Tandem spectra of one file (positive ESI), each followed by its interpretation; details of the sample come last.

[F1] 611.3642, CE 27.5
strong (>30%): 69.071 [C5H9+] 81.071 [C6H9+] 85.029 [C4H5O2+] 85.065 [C5H9O+] 95.086 [C7H11+] 109.102 [C8H13+] 149.133 [C11H17+] 291.268 [C20H35O+] 309.279 [C20H37O2+] 327.290 [C20H39O3+]
Annotation: Best ion formula, uncertain: C29H55O13+.

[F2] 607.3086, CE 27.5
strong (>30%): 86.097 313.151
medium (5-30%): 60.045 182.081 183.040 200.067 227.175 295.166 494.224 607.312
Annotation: By mass alone: 86.097 C5H12N+. Often a marker: 86.097 (leucine or isoleucine immonium); isomers are possible.

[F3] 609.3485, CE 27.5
strong (>30%): 69.071 [C5H9+] 81.071 [C6H9+] 95.086 [C7H11+] 111.117 [C8H15+] 307.263 [C20H35O2+] 325.274 [C20H37O3+]
medium (5-30%): 109.102 [C8H13+] 123.117 [C9H15+] 139.112 [C9H15O+] 295.263 [C19H35O2+]
Annotation: Likely formula C29H52O13 ([M+H]+, ion C29H53O13+).

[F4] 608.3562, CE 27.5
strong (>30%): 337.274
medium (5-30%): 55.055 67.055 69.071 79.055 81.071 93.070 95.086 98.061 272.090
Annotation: Tentative formulas, best first: C29H55NO10P+ (75% of fragment height). By mass alone: 98.061 C5H8NO+, 95.086 C7H11+, 93.070 C7H9+, 81.071 C6H9+, 79.055 C6H7+.

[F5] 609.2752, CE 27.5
strong (>30%): 81.034 [C5H5O+] 95.050 [C6H7O+] 193.123 [C12H17O2+] 267.160 [C15H23O4+] 285.170 [C15H25O5+] 309.169 [C17H25O5+]
medium (5-30%): 83.086 [C6H11+] 85.029 [C4H5O2+] 91.055 [C7H7+] 324.115 [C23H16O2+•]
Annotation: Likely formula C27H44O15 ([M+H]+, ion C27H45O15+).

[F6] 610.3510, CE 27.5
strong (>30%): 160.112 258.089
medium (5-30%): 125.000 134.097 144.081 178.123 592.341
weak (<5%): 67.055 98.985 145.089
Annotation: Tentative formulas, best first: C32H53NO8P+ (94% of fragment height). The first would be C32H52NO8P as [M+H]+. If C32H53NO8P+: main product ions: 592.341 C32H51NO7P+, 258.089 C11H17NO4P+, 178.123 C11H16NO+, 160.112 C11H14N+, 144.081 C10H10N+, 134.097 C9H12N+, 125.000 C2H6O4P+, 98.985 H4O4P+.

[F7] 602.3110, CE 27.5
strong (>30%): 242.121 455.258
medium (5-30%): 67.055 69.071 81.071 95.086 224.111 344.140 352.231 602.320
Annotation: By mass alone: 95.086 C7H11+.

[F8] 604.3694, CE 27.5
strong (>30%): 214.180 [C12H24NO2+]
medium (5-30%): 86.061 [C4H8NO+] 116.107 [C6H14NO+] 196.170 [C12H22NO+] 376.233 [C18H34NO7+] 442.317 [C24H44NO6+]
weak (<5%): 71.086 [C5H11+] 81.071 [C6H9+] 147.117 [C11H15+] 344.243 [C18H34NO5+]
Annotation: Best ion formula, uncertain: C30H54NO11+.

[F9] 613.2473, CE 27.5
strong (>30%): 613.245 [C27H42NaO14+ (precursor)]
medium (5-30%): 289.053 [C9H14NaO9+] 377.107 [C13H22NaO11+] 421.092 569.256 595.235
weak (<5%): 97.065 [C6H9O+] 119.086 [C9H11+] 359.095 [C13H20NaO10+] 527.248 [C24H40NaO11+ (C3H2O3 lost)]
Annotation: Likely formula C27H42O14 ([M+Na]+, ion C27H42NaO14+).

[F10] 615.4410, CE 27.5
strong (>30%): 91.055 [C7H7+] 93.070 [C7H9+] 95.086 [C7H11+] 105.070 [C8H9+] 119.086 [C9H11+] 123.081 [C8H11O+] 133.102 [C10H13+] 145.101 [C11H13+] 221.154 [C14H21O2+] 615.441 [C41H59O4+ (precursor)]
Annotation: Best ion formula, uncertain: C41H59O4+.

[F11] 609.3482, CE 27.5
strong (>30%): 69.071 [C5H9+] 81.071 [C6H9+] 85.029 [C4H5O2+] 93.071 [C7H9+] 95.086 [C7H11+] 109.102 [C8H13+] 123.117 [C9H15+] 175.148 [C13H19+] 307.263 [C20H35O2+] 325.274 [C20H37O3+]
Annotation: Likely formula C29H52O13 ([M+H]+, ion C29H53O13+).

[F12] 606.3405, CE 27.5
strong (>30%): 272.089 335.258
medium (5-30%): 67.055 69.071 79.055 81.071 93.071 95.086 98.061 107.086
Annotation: Tentative formulas, best first: C29H53NO10P+ (75% of fragment height). By mass alone: 107.086 C8H11+, 98.061 C5H8NO+, 95.086 C7H11+, 93.071 C7H9+, 81.071 C6H9+, 79.055 C6H7+.

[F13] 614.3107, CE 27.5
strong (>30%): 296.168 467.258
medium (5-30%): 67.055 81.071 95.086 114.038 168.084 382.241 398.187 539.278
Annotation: By mass alone: 95.086 C7H11+, 81.071 C6H9+.

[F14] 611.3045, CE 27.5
strong (>30%): 593.294 [C29H46NaO11+ (H2O lost)] 611.305 [C29H48NaO12+ (precursor)]
medium (5-30%): 81.071 [C6H9+] 245.063 [C8H14NaO7+] 289.053 [C9H14NaO9+] 345.239 507.292 [C26H44NaO8+] 549.304 [C28H46NaO9+ (CH2O3 lost)] 567.315 [C28H48NaO10+ (CO2 lost)]
weak (<5%): 303.051 [C15H11O7+]
Annotation: Likely formula C29H48O12 ([M+Na]+, ion C29H48NaO12+). Class: Prenol lipids.

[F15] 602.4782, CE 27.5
strong (>30%): 69.071 [C5H9+] 79.055 [C6H7+] 81.071 [C6H9+] 93.071 [C7H9+] 105.070 [C8H9+] 121.102 [C9H13+] 139.112 [C9H15O+] 217.144 [C11H21O4+] 275.201 [C18H27O2+] 307.227 [C19H31O3+]
Annotation: Best ion formula, uncertain: C37H64NO5+.

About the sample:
Study organism: Calystegia hederacea
Acquired on: Q Exactive
Title: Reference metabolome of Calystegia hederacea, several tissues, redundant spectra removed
